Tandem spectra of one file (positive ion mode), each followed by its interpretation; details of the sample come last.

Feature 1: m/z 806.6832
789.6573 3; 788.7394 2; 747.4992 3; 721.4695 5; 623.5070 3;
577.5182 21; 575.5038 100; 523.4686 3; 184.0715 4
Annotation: Best ion formula, uncertain: C49H92NO7+. This ion alone may not settle the call. (p = 0.67). tR 9.5 min.
Assigned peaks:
  577.5182 C37H69O4+
  575.5038 C37H67O4+

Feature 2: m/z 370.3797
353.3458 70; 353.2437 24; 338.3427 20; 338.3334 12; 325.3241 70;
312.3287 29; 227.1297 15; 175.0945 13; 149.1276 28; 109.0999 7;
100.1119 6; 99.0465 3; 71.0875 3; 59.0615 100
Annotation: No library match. No confident formula. Mass differences fit C2H7N to 325.3241. By mass alone: 149.1276 C6H17N2O2+, 100.1119 C6H14N+, 59.0615 C2H7N2+. tR 4.6 min.

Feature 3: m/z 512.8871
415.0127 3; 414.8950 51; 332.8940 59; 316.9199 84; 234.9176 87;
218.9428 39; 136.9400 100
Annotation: Reads as inorganic or metal-containing ion. (p = 0.80). tR 0.5 min.

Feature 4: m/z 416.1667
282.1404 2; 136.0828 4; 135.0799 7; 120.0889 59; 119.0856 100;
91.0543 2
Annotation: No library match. No confident formula. By mass alone: 119.0856 C9H11+. tR 0.7 min.

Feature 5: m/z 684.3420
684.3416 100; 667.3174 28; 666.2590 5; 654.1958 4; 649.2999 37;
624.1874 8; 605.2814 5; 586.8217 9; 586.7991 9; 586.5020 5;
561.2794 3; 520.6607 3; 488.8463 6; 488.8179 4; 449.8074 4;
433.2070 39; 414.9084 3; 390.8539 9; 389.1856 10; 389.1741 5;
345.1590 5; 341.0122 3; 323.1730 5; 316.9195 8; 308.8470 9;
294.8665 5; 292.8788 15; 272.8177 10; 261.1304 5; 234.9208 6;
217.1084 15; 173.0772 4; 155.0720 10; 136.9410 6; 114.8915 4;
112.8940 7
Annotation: The ion is C30H54NO16+. This scan alone may not settle the call. tR 0.4 min.

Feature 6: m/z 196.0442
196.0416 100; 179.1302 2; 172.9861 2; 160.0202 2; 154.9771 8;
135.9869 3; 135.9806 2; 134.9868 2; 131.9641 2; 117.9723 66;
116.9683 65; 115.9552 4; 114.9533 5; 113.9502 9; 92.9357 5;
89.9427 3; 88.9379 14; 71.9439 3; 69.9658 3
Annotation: Reads as inorganic or metal-containing ion. (p = 0.80). tR 3.0 min.

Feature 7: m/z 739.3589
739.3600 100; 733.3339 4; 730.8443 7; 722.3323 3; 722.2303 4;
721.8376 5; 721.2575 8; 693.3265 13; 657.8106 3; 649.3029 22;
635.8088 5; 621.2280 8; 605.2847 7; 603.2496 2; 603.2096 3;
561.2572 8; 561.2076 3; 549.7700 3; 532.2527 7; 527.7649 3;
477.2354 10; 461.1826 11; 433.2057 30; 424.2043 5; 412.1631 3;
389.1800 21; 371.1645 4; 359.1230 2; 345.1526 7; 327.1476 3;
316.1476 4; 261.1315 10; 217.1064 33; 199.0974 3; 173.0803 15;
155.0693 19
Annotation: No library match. Tentative formulas, best first: C31H55N4O16+ (score 0.12, explains 85%). tR 0.3 min.

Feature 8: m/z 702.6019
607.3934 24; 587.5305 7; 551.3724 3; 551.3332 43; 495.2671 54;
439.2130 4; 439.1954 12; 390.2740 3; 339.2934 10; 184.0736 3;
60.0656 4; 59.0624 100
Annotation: Best ion formula, uncertain: C44H80NO5+. tR 7.7 min.

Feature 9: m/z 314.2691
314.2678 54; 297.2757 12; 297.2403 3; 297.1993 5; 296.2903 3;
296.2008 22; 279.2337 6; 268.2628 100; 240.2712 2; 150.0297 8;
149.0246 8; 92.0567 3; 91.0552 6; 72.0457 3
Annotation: Likely formula C18H35NO3 ([M+H]+, ion C18H36NO3+). (p = 0.83). tR 2.3 min.
Assigned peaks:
  314.2678 C18H36NO3+ precursor
  279.2337 C18H31O2+
  268.2628 C17H34NO+
  91.0552 C7H7+

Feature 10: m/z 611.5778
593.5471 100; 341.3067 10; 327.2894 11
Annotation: Best ion formula, uncertain: C40H76NaO2+. This ion alone may not settle the call. Much of the strong signal is not assigned to this ion. tR 8.7 min.

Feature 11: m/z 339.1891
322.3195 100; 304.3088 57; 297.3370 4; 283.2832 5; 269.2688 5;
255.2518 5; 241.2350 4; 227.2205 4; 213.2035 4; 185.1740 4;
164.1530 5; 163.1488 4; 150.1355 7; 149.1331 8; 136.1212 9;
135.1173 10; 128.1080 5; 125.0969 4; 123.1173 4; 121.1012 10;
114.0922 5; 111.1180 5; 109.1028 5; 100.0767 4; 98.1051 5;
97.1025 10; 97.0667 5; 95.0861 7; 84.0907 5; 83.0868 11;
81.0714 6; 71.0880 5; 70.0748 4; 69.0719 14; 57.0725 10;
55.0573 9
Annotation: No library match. No confident formula. By mass alone: 149.1331 C11H17+, 135.1173 C10H15+, 121.1012 C9H13+, 114.0922 C6H12NO+, 111.1180 C8H15+, 95.0861 C7H11+, 83.0868 C6H11+. tR 4.6 min.

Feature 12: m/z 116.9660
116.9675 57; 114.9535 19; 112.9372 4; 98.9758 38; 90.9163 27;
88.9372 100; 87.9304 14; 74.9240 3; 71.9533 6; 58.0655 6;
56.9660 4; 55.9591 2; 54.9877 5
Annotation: Reads as inorganic or metal-containing ion. (p = 0.80). tR 4.0 min.

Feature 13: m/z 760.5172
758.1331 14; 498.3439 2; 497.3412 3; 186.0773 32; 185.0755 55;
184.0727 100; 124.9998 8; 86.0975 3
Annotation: [M+H]+ of PS 34:2, C40H74NO10P. tR 6.4 min.

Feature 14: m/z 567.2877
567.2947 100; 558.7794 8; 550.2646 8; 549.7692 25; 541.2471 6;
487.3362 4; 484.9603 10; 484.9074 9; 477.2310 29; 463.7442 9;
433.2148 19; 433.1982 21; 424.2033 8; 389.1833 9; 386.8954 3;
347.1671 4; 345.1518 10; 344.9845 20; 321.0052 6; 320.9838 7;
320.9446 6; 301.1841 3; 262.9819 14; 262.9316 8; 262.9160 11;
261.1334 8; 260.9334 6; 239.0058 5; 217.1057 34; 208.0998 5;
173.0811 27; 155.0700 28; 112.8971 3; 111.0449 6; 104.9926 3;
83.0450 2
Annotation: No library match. No confident formula. Mass differences fit NH3 to 550.2646. By mass alone: 111.0449 C6H7O2+. tR 0.4 min.

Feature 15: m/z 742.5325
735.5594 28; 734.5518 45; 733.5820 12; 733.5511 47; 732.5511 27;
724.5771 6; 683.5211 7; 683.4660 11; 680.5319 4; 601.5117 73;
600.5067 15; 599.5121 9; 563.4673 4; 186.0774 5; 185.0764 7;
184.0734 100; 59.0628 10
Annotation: Best ion formula, uncertain: C41H77NO8P+. Likely class: Glycerophospholipids. (p = 0.88). tR 6.3 min.
Assigned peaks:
  683.4660 C38H68O8P+
  184.0734 C5H15NO4P+

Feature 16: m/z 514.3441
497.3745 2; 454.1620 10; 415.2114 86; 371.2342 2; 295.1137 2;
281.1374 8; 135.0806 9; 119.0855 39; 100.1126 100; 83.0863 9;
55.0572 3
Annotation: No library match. No confident formula. By mass alone: 119.0855 C9H11+, 100.1126 C6H14N+, 83.0863 C6H11+. tR 0.8 min.

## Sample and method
Organism or sample type: Homo sapiens
Sample: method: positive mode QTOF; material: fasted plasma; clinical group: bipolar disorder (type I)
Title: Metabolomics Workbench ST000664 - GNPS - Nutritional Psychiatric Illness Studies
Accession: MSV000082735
